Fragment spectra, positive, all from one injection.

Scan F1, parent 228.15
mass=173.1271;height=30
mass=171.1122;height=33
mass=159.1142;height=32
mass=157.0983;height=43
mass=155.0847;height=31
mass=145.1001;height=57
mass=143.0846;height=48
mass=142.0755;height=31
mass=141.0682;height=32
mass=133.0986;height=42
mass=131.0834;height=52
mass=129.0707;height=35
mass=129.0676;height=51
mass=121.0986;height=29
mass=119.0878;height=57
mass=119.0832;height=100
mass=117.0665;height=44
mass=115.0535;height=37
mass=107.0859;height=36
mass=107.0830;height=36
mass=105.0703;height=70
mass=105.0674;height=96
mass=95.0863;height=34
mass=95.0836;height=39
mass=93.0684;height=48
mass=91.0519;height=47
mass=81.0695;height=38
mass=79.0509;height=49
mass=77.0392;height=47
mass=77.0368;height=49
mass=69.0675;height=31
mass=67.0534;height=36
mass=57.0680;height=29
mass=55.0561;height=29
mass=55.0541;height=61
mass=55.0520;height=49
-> By mass alone: 107.0859 C8H11+, 105.0703 C8H9+, 81.0695 C6H9+, 55.0541 C4H7+. No formula scored well. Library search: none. RT = 27.8 min

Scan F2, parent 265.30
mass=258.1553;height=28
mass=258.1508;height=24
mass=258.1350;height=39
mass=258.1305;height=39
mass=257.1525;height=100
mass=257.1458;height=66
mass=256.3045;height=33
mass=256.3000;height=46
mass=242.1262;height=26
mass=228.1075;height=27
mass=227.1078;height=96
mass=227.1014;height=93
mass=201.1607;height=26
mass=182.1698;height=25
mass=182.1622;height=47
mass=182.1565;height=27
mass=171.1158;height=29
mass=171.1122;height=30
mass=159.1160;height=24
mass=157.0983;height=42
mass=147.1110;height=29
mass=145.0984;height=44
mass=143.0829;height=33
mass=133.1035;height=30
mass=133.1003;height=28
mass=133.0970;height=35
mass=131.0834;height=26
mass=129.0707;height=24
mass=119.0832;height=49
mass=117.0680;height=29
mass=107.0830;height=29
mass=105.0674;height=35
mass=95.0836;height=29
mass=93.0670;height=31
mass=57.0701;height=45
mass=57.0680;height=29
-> By mass alone: 57.0701 C4H9+. No formula scored well. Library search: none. RT = 27.8 min

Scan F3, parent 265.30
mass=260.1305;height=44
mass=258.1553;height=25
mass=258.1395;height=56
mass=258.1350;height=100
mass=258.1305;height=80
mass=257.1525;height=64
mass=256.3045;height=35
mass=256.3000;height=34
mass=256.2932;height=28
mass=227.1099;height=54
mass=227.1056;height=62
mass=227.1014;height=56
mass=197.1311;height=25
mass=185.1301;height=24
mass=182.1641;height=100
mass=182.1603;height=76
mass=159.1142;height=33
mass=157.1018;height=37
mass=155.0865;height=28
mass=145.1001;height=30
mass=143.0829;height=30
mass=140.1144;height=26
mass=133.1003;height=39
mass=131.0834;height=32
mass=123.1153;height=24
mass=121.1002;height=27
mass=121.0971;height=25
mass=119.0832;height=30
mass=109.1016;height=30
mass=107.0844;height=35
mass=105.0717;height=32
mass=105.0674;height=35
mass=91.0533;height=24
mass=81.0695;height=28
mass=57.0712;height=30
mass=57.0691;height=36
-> No formula scored well. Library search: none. RT = 27.8 min

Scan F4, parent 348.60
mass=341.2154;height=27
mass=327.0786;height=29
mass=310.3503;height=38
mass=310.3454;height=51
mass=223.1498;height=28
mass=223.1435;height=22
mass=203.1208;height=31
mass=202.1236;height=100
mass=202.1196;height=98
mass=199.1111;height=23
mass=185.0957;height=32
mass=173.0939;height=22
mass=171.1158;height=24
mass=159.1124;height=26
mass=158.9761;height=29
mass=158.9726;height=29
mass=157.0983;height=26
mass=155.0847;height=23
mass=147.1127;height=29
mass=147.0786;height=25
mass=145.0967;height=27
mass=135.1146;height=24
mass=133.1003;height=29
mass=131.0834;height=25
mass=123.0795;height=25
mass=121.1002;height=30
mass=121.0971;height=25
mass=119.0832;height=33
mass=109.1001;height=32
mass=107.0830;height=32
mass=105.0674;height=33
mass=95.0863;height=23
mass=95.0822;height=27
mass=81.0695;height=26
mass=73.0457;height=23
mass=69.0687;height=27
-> By mass alone: 147.1127 C6H15N2O2+, 121.0971 C4H13N2O2+, 81.0695 C6H9+. No formula scored well. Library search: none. RT = 27.9 min

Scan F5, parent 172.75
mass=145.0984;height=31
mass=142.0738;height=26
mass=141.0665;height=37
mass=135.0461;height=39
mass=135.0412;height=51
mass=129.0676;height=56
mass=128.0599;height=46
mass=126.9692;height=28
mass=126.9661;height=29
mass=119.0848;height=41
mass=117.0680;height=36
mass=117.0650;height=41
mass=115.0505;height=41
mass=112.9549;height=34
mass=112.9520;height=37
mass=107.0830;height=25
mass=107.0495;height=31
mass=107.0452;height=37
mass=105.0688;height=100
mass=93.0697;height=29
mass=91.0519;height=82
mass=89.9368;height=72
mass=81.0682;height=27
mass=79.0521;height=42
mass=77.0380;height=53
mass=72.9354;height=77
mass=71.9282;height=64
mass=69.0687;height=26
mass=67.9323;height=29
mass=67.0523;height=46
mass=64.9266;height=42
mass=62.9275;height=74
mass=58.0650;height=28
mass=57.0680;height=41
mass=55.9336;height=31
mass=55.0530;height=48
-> No formula scored well. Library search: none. RT = 27.8 min

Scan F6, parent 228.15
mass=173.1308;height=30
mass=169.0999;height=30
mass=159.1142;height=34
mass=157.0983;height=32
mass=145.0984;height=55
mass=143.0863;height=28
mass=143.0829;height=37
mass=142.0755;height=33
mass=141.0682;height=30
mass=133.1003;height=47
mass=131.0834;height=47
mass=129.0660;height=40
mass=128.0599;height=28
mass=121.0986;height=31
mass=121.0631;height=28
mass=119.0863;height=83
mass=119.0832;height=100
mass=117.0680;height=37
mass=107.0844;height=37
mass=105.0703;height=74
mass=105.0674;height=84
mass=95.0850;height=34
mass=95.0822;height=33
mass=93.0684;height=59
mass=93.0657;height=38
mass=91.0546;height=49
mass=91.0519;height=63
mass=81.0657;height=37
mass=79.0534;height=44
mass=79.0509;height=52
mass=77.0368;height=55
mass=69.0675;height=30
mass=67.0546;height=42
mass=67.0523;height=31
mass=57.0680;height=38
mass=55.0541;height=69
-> By mass alone: 105.0703 C8H9+, 91.0546 C7H7+, 67.0546 C5H7+, 55.0541 C4H7+. Possible markers: 91.0546 (benzyl or tropylium). No formula scored well. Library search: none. RT = 27.8 min

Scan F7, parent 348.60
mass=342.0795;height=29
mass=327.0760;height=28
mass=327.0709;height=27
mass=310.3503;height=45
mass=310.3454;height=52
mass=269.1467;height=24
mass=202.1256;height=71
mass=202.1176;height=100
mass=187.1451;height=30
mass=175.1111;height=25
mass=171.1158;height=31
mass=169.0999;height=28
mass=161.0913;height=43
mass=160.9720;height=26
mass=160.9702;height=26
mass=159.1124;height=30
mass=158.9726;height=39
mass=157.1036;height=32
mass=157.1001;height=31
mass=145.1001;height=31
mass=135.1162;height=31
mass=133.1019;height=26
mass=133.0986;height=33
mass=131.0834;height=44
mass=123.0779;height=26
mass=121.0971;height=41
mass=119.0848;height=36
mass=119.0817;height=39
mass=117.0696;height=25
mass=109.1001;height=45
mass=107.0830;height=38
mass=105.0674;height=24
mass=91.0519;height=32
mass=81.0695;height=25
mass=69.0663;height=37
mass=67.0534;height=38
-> By mass alone: 121.0971 C4H13N2O2+, 119.0817 C4H11N2O2+, 117.0696 C9H9+, 81.0695 C6H9+. No formula scored well. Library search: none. RT = 27.8 min

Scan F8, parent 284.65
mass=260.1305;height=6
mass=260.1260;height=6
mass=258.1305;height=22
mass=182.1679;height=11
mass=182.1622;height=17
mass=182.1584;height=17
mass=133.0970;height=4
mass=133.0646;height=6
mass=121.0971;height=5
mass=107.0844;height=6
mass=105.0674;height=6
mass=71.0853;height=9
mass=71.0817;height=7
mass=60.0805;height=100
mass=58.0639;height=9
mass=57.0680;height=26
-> By mass alone: 71.0853 C5H11+, 60.0805 C3H10N+. No formula scored well. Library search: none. RT = 27.8 min

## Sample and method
Source given for the study: Water
Method: in-house method, reversed-phase LC-HRMS
Material: drinking water passive sampler extract
